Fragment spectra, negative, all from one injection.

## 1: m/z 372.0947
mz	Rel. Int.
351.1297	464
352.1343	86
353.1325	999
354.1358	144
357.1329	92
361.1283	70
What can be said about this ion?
Best ion formula, uncertain: C15H18NO10-. A better scan would help confirm this. Some main peaks are unassigned, so the spectrum may be mixed.

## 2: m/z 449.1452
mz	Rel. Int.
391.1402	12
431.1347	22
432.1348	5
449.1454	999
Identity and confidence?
Best ion formula, uncertain: C22H25O10-. Estimated probability 0.77.
Peak formulas, by exact mass: 391.1402 = C20H23O8- (loss of C2H2O2); 431.1347 = C22H23O9- (loss of H2O); 449.1454 = C22H25O10- precursor

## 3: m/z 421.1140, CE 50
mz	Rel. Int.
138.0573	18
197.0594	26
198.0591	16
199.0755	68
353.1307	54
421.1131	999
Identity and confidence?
Best ion formula, uncertain: C20H21O10-.

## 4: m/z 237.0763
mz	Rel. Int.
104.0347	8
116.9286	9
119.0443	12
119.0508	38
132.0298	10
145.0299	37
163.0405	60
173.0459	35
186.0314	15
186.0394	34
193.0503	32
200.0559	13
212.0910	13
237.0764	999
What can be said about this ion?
Best ion formula, uncertain: C12H13O5-. Estimated probability 0.69.
Peak formulas, by exact mass: 119.0508 = C8H7O-; 145.0299 = C9H5O2- (loss of C3H8O3); 163.0405 = C9H7O3- (loss of C3H6O2); 173.0459 = C7H9O5- (loss of C5H4); 186.0314 = C11H6O3-•; 193.0503 = C10H9O4- (loss of C2H4O); 237.0764 = C12H13O5- precursor

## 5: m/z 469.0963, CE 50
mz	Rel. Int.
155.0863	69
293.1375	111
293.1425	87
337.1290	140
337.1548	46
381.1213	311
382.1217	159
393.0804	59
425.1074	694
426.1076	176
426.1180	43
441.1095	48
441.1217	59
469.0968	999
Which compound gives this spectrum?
Precursor loses CO2 to 425.1074. By mass alone: 155.0863 C12H11-.

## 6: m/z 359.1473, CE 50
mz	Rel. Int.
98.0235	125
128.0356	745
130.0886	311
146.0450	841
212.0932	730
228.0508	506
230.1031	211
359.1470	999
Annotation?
By mass alone: 128.0356 C5H6NO3-.

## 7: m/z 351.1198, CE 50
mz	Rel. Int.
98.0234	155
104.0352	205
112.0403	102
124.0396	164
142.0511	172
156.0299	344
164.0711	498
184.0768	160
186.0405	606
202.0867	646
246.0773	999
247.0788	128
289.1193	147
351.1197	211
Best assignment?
Best ion formula, uncertain: C16H19N2O7-. Estimated probability 0.73.
Peak formulas, by exact mass: 104.0352 = C3H6NO3-; 112.0403 = C5H6NO2-; 124.0396 = C6H6NO2-; 142.0511 = C6H8NO3-; 156.0299 = C6H6NO4-; 164.0711 = C9H10NO2-; 184.0768 = C12H10NO-; 186.0405 = C7H8NO5-; 202.0867 = C12H12NO2-; 246.0773 = C13H12NO4-; 289.1193 = C15H17N2O4- (loss of CH2O3); 351.1197 = C16H19N2O7- precursor

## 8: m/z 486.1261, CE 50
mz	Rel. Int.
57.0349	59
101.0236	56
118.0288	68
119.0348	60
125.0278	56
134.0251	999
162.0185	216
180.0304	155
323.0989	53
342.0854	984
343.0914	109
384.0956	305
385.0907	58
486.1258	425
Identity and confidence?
By mass alone: 119.0348 C4H7O4-, 57.0349 C3H5O-.

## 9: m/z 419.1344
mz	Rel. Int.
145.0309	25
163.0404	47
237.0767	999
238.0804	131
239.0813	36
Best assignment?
Best ion formula, uncertain: C21H23O9-. Estimated probability 0.89.
Peak formulas, by exact mass: 163.0404 = C9H7O3-; 237.0767 = C12H13O5-

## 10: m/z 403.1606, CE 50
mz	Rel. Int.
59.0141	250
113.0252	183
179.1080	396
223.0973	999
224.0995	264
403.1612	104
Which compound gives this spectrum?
Likely formula C18H28O10 ([M-H]-, ion C18H27O10-). Estimated probability 0.87.
Ranked candidates for C18H28O10 [M-H]-: CC(=CC=CCC(C)C(CC(=O)O)OC1OC(CO)C(O)C(O)C1O)C(=O)O, p=0.48; CC(=CC=CCC(C)C(O)CC(=O)O)C(=O)OC1OC(CO)C(O)C(O)C1O, p=0.06; something else, p=0.46
Peak formulas, by exact mass: 59.0141 = C2H3O2-; 113.0252 = C5H5O3-; 179.1080 = C11H15O2-; 223.0973 = C12H15O4-; 403.1612 = C18H27O10- precursor

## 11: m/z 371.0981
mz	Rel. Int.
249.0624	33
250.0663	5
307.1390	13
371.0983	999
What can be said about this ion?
Tentatively O=C(OCC(O)COC1OC(C(=O)O)C(O)C(O)C1O)c1ccccc1 or a related isomer (C16H20O10, [M-H]-). Likely class: Organooxygen compounds. A better scan would help confirm this. Estimated probability 0.60.
Ranked candidates for C16H20O10 [M-H]-: O=C(OCC(O)COC1OC(C(=O)O)C(O)C(O)C1O)c1ccccc1, p=0.43; O=C(OCC(CO)OC1OC(C(=O)O)C(O)C(O)C1O)c1ccccc1 (in silico), p=0.03; something else, p=0.54
Peak formulas, by exact mass: 249.0624 = C9H13O8-; 371.0983 = C16H19O10- precursor

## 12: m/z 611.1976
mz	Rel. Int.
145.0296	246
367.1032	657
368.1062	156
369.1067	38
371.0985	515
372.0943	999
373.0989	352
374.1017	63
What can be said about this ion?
Likely formula C28H36O15 ([M-H]-, ion C28H35O15-). A better scan would help confirm this. Estimated probability 0.91.
Peak formulas, by exact mass: 145.0296 = C9H5O2-; 367.1032 = C17H19O9-; 371.0985 = C16H19O10-

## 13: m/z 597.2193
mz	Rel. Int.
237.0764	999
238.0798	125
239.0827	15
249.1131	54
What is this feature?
Best ion formula, uncertain: C28H37O14-. Estimated probability 0.89.
Peak formulas, by exact mass: 237.0764 = C12H13O5-; 249.1131 = C14H17O4-

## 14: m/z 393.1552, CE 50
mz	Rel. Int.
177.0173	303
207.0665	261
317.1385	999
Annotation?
Composition C20H25O8-; not identified further. Estimated probability 0.93.
Peak formulas, by exact mass: 207.0665 = C11H11O4-; 317.1385 = C18H21O5- (loss of C2H4O3)

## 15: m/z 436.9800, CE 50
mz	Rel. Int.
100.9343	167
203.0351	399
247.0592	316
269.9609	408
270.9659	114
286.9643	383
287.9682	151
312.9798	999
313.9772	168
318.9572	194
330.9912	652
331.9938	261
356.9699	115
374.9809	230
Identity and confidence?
Reads as inorganic or metal-containing ion. Estimated probability 0.65.
